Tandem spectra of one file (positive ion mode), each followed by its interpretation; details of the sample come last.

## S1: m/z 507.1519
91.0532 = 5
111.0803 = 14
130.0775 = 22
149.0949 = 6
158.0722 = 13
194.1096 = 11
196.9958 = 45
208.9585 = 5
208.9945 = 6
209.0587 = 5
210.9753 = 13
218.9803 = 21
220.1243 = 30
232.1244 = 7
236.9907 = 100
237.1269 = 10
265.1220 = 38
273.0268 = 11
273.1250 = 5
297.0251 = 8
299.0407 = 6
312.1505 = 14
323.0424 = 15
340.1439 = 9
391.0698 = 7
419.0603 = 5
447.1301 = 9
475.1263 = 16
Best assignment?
Probably not a sample metabolite as such: calcium adduct ion, CaC15H35N2O12S+. Confidence 0.63. Eluted at 1261 s.

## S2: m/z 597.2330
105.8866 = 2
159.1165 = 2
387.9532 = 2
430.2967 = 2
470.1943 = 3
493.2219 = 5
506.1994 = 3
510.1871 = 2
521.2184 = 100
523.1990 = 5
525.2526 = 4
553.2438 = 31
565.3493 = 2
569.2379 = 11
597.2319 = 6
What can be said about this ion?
Likely formula C33H32N4O7 ([M+H]+, ion C33H33N4O7+). Eluted at 1249 s.

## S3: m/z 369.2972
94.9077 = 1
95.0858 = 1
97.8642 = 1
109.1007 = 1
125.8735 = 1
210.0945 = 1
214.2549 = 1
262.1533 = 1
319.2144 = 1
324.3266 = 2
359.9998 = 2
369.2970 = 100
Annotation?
Best ion formula, uncertain: C20H42NaO4+. This ion alone may not settle the call. Eluted at 1257 s.

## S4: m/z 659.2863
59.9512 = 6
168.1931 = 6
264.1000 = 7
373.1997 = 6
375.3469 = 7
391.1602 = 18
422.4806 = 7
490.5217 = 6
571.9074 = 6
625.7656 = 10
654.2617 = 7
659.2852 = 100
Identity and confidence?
Best ion formula, uncertain: C33H50NaO8P2+. This ion alone may not settle the call. Eluted at 1253 s.

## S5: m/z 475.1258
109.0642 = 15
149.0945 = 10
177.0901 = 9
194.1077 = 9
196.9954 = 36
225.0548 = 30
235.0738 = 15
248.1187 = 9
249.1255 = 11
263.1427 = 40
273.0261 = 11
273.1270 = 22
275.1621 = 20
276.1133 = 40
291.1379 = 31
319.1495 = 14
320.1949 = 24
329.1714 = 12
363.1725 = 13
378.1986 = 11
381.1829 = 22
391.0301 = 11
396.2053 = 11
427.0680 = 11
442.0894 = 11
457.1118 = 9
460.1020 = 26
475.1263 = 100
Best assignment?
Reads as metal adduct ion. Confidence 0.60. Eluted at 1273 s.

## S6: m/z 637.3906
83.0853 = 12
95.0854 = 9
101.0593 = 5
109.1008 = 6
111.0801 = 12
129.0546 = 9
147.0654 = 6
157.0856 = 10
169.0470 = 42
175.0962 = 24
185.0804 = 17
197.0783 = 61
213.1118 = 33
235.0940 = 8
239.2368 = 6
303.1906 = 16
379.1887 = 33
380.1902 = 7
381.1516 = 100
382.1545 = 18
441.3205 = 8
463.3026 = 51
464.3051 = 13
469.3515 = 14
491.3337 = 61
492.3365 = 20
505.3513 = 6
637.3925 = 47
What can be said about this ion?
Best ion formula, uncertain: C33H58NaO10+. Eluted at 1273 s.
Fragment ions: m/z 83.0853 C6H11+; m/z 95.0854 C7H11+; m/z 101.0593 C5H9O2+; m/z 109.1008 C8H13+; m/z 111.0801 C7H11O+; m/z 129.0546 C6H9O3+; m/z 147.0654 C6H11O4+; m/z 157.0856 C8H13O3+; m/z 169.0470 C6H10NaO4+; m/z 175.0962 C8H15O4+; m/z 185.0804 C9H13O4+; m/z 197.0783 C8H14NaO4+; m/z 213.1118 C11H17O4+; m/z 235.0940 C11H16NaO4+; m/z 239.2368 C16H31O+; m/z 381.1516 C17H26NaO8+; m/z 441.3205 C25H45O6+; m/z 463.3026 C25H44NaO6+; m/z 469.3515 C27H49O6+; m/z 491.3337 C27H48NaO6+; m/z 505.3513 C30H49O6+; m/z 637.3925 C33H58NaO10+ (precursor)

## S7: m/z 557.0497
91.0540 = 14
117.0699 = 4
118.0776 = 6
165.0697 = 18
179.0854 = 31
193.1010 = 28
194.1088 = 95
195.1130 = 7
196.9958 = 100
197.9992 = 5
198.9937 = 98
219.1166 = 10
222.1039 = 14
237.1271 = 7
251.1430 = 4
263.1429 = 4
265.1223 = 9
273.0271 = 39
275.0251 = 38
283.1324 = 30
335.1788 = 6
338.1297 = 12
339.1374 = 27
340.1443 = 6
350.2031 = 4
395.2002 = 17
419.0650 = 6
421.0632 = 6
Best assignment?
Low-mass fragments fit 165.0697 C13H9+, 91.0540 C7H7+. Formula: undetermined. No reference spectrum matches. Eluted at 1270 s.

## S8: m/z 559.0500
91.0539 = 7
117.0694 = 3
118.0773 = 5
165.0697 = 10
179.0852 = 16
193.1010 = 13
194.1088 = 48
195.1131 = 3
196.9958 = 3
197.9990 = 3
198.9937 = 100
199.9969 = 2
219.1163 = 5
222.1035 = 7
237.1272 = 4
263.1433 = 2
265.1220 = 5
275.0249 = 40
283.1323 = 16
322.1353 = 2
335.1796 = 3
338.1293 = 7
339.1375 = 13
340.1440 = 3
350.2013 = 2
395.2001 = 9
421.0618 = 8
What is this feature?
Low-mass fragments fit 165.0697 C13H9+, 91.0539 C7H7+. Formula: undetermined. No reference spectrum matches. Eluted at 1270 s.

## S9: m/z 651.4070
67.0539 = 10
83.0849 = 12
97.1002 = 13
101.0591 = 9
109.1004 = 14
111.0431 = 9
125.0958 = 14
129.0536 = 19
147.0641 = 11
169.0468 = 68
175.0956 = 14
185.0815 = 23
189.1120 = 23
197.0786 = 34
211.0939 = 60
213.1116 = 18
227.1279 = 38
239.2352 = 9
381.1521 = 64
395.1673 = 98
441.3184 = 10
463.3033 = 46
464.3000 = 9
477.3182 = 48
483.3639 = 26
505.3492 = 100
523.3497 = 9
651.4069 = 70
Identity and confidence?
Best ion formula, uncertain: C34H60NaO10+. Eluted at 1284 s.
Fragment ions: m/z 67.0539 C5H7+; m/z 83.0849 C6H11+; m/z 97.1002 C7H13+; m/z 101.0591 C5H9O2+; m/z 109.1004 C8H13+; m/z 111.0431 C6H7O2+; m/z 125.0958 C8H13O+; m/z 129.0536 C6H9O3+; m/z 147.0641 C6H11O4+; m/z 169.0468 C6H10NaO4+; m/z 175.0956 C8H15O4+; m/z 189.1120 C9H17O4+; m/z 197.0786 C8H14NaO4+; m/z 211.0939 C9H16NaO4+; m/z 213.1116 C11H17O4+; m/z 227.1279 C12H19O4+; m/z 381.1521 C17H26NaO8+; m/z 395.1673 C18H28NaO8+; m/z 441.3184 C23H46NaO6+; m/z 477.3182 C26H46NaO6+; m/z 483.3639 C26H52NaO6+; m/z 505.3492 C28H50NaO6+; m/z 651.4069 C34H60NaO10+ (precursor)

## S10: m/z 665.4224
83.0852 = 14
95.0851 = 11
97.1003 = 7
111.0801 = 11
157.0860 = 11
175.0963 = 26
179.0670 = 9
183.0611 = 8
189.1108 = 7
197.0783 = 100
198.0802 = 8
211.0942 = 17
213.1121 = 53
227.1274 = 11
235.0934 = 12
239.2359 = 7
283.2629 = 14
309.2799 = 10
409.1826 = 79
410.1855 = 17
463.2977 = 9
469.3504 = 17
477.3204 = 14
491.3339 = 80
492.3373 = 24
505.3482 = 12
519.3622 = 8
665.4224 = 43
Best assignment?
Best ion formula, uncertain: C35H62NaO10+. Eluted at 1290 s.
Fragment ions: m/z 83.0852 C6H11+; m/z 95.0851 C7H11+; m/z 97.1003 C7H13+; m/z 111.0801 C7H11O+; m/z 157.0860 C8H13O3+; m/z 175.0963 C8H15O4+; m/z 179.0670 C8H12NaO3+; m/z 189.1108 C9H17O4+; m/z 197.0783 C8H14NaO4+; m/z 211.0942 C9H16NaO4+; m/z 213.1121 C11H17O4+; m/z 227.1274 C12H19O4+; m/z 235.0934 C11H16NaO4+; m/z 239.2359 C16H31O+; m/z 283.2629 C18H35O2+; m/z 409.1826 C19H30NaO8+; m/z 469.3504 C27H49O6+; m/z 477.3204 C28H45O6+; m/z 491.3339 C27H48NaO6+; m/z 505.3482 C28H50NaO6+; m/z 665.4224 C35H62NaO10+ (precursor)

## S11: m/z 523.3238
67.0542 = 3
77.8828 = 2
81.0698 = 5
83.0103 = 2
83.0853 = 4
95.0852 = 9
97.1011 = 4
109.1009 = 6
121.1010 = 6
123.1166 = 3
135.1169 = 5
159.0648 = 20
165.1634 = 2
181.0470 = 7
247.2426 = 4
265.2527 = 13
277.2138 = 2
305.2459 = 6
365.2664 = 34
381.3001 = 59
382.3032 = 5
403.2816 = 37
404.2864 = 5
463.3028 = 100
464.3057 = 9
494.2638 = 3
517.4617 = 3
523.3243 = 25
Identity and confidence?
Likely formula C27H48O8 ([M+Na]+, ion C27H48NaO8+). Confidence 0.97. Eluted at 1285 s.
Fragment ions: m/z 81.0698 C6H9+; m/z 83.0853 C6H11+; m/z 95.0852 C7H11+; m/z 97.1011 C7H13+; m/z 109.1009 C8H13+; m/z 121.1010 C9H13+; m/z 135.1169 C10H15+; m/z 159.0648 C7H11O4+; m/z 181.0470 C7H10NaO4+; m/z 265.2527 C18H33O+; m/z 305.2459 C20H33O2+; m/z 365.2664 C20H38NaO4+; m/z 381.3001 C23H41O4+; m/z 403.2816 C23H40NaO4+; m/z 463.3028 C25H44NaO6+ loss of C2H4O2; m/z 523.3243 C27H48NaO8+ (precursor)
Possible structures for C27H48O8 [M+Na]+ (probability): 2,3-diacetyloxypropyl 12-acetyloxyoctadecanoate, CCCCCCC(CCCCCCCCCCC(=O)OCC(COC(C)=O)OC(C)=O)OC(C)=O (30%); 1,3-diacetyloxypropan-2-yl 12-acetyloxyoctadecanoate, CCCCCCC(CCCCCCCCCCC(=O)OC(COC(C)=O)COC(C)=O)OC(C)=O (13%); CCCCCCCC(CCCCCCCCCC(=O)OCC(COC(C)=O)OC(C)=O)OC(C)=O (10%); 2,3-diacetyloxypropyl 10-acetyloxyoctadecanoate, CCCCCCCCC(CCCCCCCCC(=O)OCC(COC(C)=O)OC(C)=O)OC(C)=O (5%); 2,3-diacetyloxypropyl 3-acetyloxyoctadecanoate, CCCCCCCCCCCCCCCC(CC(=O)OCC(COC(C)=O)OC(C)=O)OC(C)=O (4%); other (38%)

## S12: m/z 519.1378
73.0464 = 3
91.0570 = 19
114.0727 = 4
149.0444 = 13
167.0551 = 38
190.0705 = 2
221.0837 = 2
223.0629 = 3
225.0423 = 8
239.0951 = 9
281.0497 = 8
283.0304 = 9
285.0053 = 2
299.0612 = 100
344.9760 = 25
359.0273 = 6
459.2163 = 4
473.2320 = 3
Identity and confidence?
Reads as siloxane background ion. Confidence 0.95. Eluted at 1267 s.

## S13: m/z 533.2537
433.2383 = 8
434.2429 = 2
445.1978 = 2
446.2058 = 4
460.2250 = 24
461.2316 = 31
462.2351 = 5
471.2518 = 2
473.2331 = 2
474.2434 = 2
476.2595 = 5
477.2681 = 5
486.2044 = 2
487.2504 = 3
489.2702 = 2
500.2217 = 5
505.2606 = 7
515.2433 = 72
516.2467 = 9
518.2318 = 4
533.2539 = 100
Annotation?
Likely formula C33H32N4O3 ([M+H]+, ion C33H33N4O3+). A better scan would help confirm this. Confidence 0.71. Eluted at 1279 s.
Fragment ions: m/z 433.2383 C29H29N4+; m/z 460.2250 C32H30NO2+ loss of CH3N3O; m/z 461.2316 C30H29N4O+ loss of C3H4O2; m/z 515.2433 C33H31N4O2+ loss of H2O; m/z 533.2539 C33H33N4O3+ (precursor)

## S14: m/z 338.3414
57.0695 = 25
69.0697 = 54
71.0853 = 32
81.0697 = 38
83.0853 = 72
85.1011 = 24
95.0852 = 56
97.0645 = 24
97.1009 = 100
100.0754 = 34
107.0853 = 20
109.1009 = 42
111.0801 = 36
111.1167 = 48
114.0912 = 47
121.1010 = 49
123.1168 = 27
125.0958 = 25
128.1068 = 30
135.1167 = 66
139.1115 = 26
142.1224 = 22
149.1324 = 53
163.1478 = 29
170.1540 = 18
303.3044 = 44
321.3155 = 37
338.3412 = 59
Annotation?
Likely formula C22H43NO ([M+H]+, ion C22H44NO+). Class: Fatty Acyls. Confidence 0.97. Eluted at 1276 s.
Fragment ions: m/z 57.0695 C4H9+; m/z 69.0697 C5H9+; m/z 71.0853 C5H11+; m/z 81.0697 C6H9+; m/z 83.0853 C6H11+; m/z 85.1011 C6H13+; m/z 95.0852 C7H11+; m/z 97.0645 C6H9O+; m/z 97.1009 C7H13+; m/z 100.0754 C5H10NO+; m/z 107.0853 C8H11+; m/z 109.1009 C8H13+; m/z 111.0801 C7H11O+; m/z 111.1167 C8H15+; m/z 114.0912 C6H12NO+; m/z 121.1010 C9H13+; m/z 123.1168 C9H15+; m/z 125.0958 C8H13O+; m/z 128.1068 C7H14NO+; m/z 135.1167 C10H15+; m/z 139.1115 C9H15O+; m/z 142.1224 C8H16NO+; m/z 149.1324 C11H17+; m/z 163.1478 C12H19+; m/z 170.1540 C10H20NO+; m/z 303.3044 C22H39+ loss of H2O + NH3; m/z 338.3412 C22H44NO+ (precursor)

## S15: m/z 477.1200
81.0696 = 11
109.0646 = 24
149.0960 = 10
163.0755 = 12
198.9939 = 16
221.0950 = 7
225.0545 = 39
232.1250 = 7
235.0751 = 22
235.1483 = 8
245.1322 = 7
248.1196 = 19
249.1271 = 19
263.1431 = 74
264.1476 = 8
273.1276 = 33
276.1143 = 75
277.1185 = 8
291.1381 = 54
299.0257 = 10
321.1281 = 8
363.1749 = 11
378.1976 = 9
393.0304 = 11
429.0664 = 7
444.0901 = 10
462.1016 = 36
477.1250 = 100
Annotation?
Reads as metal adduct ion. Confidence 0.55. Eluted at 1284 s.

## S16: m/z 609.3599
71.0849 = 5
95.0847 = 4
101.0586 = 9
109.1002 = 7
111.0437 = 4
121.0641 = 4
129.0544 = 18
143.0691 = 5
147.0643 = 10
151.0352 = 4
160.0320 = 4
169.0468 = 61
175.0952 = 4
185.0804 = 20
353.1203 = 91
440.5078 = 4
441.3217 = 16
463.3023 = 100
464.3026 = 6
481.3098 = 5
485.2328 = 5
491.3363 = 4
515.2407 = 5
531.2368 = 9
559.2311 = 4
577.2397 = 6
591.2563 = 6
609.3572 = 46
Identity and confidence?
Best ion formula, uncertain: C31H54NaO10+. Eluted at 1258 s.
Fragment ions: m/z 71.0849 C5H11+; m/z 101.0586 C5H9O2+; m/z 109.1002 C8H13+; m/z 129.0544 C6H9O3+; m/z 143.0691 C7H11O3+; m/z 147.0643 C6H11O4+; m/z 169.0468 C6H10NaO4+; m/z 185.0804 C9H13O4+; m/z 353.1203 C15H22NaO8+; m/z 463.3023 C25H44NaO6+; m/z 609.3572 C31H54NaO10+ (precursor)

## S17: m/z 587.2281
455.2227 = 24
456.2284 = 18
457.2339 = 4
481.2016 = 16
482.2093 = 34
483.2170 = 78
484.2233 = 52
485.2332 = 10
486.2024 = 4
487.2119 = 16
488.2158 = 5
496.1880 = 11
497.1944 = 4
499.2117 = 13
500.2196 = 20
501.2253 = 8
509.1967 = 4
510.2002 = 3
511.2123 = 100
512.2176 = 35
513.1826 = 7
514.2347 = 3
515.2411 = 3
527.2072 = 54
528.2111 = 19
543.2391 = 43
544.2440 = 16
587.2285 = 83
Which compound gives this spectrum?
Best ion formula, uncertain: C35H31N4O5+. A better scan would help confirm this. Confidence 0.73. Eluted at 1282 s.
Fragment ions: m/z 455.2227 C31H27N4+; m/z 456.2284 C31H28N4+•; m/z 481.2016 C32H25N4O+; m/z 482.2093 C34H28NO2+; m/z 483.2170 C32H27N4O+; m/z 485.2332 C32H29N4O+; m/z 487.2119 C31H27N4O2+; m/z 499.2117 C32H27N4O2+ loss of C3H4O3; m/z 509.1967 C33H25N4O2+ loss of C2H6O3; m/z 511.2123 C33H27N4O2+ loss of C2H4O3; m/z 527.2072 C33H27N4O3+ loss of C2H4O2; m/z 543.2391 C34H31N4O3+ loss of CO2; m/z 587.2285 C35H31N4O5+ (precursor)
Possible structures for C35H30N4O5 [M+H]+ (probability): C=CC1=C(C)c2cc3[nH]c(c(C=CC(=O)O)c3C)c3c4nc(cc5[nH]c(cc1n2)c(C)c5C=C)C(C)=C4C(=O)C3C(=O)OC (27%); other (73%)

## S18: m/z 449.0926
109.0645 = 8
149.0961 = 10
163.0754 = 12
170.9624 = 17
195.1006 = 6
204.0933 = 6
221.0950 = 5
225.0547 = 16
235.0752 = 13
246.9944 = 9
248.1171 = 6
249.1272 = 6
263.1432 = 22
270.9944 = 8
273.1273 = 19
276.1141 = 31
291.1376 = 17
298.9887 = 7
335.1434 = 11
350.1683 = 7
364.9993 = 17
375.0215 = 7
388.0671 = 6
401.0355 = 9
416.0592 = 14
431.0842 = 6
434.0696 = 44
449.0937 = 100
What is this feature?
Formula candidates: C21H22ClN2O5S+ (89% of fragment height). Top candidate: [M+H]+ of C21H21ClN2O5S. Assuming C21H22ClN2O5S+: fragments: 401.0355 C19H14ClN2O4S+, 364.9993 C15H10ClN2O5S+, 298.9887 C11H8ClN2O4S+, 291.1376 C20H19O2+, 276.1141 C16H19ClNO+, 273.1273 C20H17O+, 263.1432 C19H19O+, 249.1272 C18H17O+, 235.0752 C16H11O2+, 225.0547 C14H9O3+, 195.1006 C11H15O3+, 170.9624 C2H4ClN2O3S+, 163.0754 C10H11O2+, 149.0961 C10H13O+, 109.0645 C7H9O+. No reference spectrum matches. Eluted at 1248 s.

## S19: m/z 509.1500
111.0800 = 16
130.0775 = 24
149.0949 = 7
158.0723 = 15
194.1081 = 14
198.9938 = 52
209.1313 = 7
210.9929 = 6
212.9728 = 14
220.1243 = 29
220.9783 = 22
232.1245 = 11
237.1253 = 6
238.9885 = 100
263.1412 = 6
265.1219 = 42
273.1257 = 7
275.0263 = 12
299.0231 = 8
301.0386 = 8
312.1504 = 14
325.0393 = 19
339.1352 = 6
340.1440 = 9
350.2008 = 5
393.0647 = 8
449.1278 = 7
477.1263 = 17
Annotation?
Probably not a sample metabolite as such: calcium adduct ion, CaC15H32N3O12Na+. Confidence 0.51. Eluted at 1261 s.

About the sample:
Source given for the study: environmental samples
Mass spectrometer: Q Exactive
Preparation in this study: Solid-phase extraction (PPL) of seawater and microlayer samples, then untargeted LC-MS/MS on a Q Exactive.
Material: dissolved organic matter
Setting: seaspray mesocosm
Extract: solid-phase extraction (PPL)
Dataset: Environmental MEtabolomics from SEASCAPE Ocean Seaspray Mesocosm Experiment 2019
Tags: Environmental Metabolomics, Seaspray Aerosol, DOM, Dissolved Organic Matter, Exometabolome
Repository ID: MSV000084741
